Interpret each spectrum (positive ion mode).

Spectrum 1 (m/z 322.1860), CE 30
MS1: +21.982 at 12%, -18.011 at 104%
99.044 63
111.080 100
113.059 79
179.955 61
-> Tentative composition C14H28NO7+. Estimated probability 0.86. RT = 2.0 min.
Fragment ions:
99.044 = C5H7O2+
111.080 = C7H11O+
113.059 = C6H9O2+

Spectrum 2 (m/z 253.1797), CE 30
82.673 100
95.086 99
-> The ion is C15H25O3+. A better scan would help confirm this. The spectrum may be mixed. RT = 2.0 min

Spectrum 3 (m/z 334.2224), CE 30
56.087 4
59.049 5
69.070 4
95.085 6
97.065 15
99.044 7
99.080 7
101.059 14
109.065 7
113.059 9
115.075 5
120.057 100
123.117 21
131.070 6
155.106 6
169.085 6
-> C16H32NO6+; most likely C16H28O6 as [M+NH4]+. No structure assigned. Estimated probability 0.72. The spectrum may be mixed. RT = 2.0 min.
Fragment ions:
59.049 = C3H7O+
95.085 = C7H11+
97.065 = C6H9O+
99.044 = C5H7O2+
99.080 = C6H11O+
101.059 = C5H9O2+
109.065 = C7H9O+
113.059 = C6H9O2+
115.075 = C6H11O2+
120.057 = C8H8O+•
123.117 = C9H15+
131.070 = C6H11O3+
155.106 = C9H15O2+
169.085 = C9H13O3+

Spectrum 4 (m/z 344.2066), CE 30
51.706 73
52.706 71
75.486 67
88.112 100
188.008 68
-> Tentative composition C17H30NO6+. This ion alone may not settle the call. Some main peaks are unassigned, so the spectrum may be mixed. The spectrum may be mixed. RT = 2.0 min

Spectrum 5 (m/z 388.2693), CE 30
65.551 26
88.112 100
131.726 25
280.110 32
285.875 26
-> Tentative composition C20H38NO6+. A better scan would help confirm this. Some main peaks are unassigned, so the spectrum may be mixed. The spectrum may be mixed. RT = 2.0 min

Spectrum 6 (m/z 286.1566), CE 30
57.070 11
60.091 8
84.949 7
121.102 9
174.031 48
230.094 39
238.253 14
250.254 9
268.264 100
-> Neutral losses: C4H8 to 230.094. Low-mass fragments fit 57.070 C4H9+. The spectrum may be mixed. RT = 2.0 min

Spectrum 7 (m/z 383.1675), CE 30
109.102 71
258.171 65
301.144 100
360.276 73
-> Tentative composition C17H28NaO8+. This ion alone may not settle the call. The spectrum may be mixed. RT = 2.0 min

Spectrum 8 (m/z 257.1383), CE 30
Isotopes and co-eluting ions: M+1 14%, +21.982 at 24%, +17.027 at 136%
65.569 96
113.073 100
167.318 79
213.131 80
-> The ion is C13H21O5+. This ion alone may not settle the call. Some main peaks are unassigned, so the spectrum may be mixed. RT = 2.0 min

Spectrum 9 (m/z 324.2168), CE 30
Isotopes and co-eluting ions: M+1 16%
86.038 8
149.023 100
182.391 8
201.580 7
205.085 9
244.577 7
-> Tentative composition C18H30NO4+. Class: Benzene and substituted derivatives. Estimated probability 0.74. RT = 2.0 min.
Fragment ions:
149.023 = C8H5O3+

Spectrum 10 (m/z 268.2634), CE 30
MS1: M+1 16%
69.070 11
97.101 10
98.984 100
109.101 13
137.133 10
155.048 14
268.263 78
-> Tentative composition C17H34NO+. A better scan would help confirm this. Some main peaks are unassigned, so the spectrum may be mixed. RT = 2.0 min

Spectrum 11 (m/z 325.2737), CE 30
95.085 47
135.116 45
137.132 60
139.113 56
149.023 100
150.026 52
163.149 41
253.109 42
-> Tentative composition C20H37O3+. A better scan would help confirm this. The spectrum may be mixed. RT = 2.0 min

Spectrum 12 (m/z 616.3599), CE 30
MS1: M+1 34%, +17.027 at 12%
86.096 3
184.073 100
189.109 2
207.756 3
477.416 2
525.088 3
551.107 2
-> Ranked ion formulas (unconfirmed): C31H55NO9P+ (score 0.25, explains 67%). RT = 2.0 min

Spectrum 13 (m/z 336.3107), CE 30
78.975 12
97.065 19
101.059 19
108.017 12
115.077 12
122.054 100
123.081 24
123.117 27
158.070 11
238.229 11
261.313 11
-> Tentative composition C18H42NO4+. The call may need more than this one scan. Some main peaks are unassigned, so the spectrum may be mixed. The spectrum may be mixed. RT = 2.0 min

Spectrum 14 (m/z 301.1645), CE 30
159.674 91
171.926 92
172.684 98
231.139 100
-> Tentative composition C15H25O6+. A better scan would help confirm this. The spectrum may be mixed. RT = 2.0 min

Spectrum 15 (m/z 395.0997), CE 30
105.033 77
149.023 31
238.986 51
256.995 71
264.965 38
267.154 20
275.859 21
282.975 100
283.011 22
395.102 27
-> Ranked ion formulas (unconfirmed): C18H20ClN2O6+ (score 0.12, explains 85%). The spectrum may be mixed. RT = 2.0 min

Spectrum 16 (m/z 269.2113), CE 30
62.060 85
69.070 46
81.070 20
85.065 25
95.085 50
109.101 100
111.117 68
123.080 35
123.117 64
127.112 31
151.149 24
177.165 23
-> Tentative composition C16H29O3+. Estimated probability 0.66. The spectrum may be mixed. RT = 2.0 min.
Fragment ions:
69.070 = C5H9+
81.070 = C6H9+
85.065 = C5H9O+
95.085 = C7H11+
109.101 = C8H13+
111.117 = C8H15+
123.080 = C8H11O+
123.117 = C9H15+
127.112 = C8H15O+
Possible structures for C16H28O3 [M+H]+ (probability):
11% CC1CCC(C(O)(C(=O)O)C2CCCCC2)C(C)C1
4% 3-dodecyloxolane-2,5-dione, CCCCCCCCCCCCC1CC(=O)OC1=O
4% COC(=O)C1CCC(C(C)CC(=O)CC(C)C)CC1
81% none of these

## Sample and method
Acquired on: Thermo Orbitrap ID-X Tribrid
Sample: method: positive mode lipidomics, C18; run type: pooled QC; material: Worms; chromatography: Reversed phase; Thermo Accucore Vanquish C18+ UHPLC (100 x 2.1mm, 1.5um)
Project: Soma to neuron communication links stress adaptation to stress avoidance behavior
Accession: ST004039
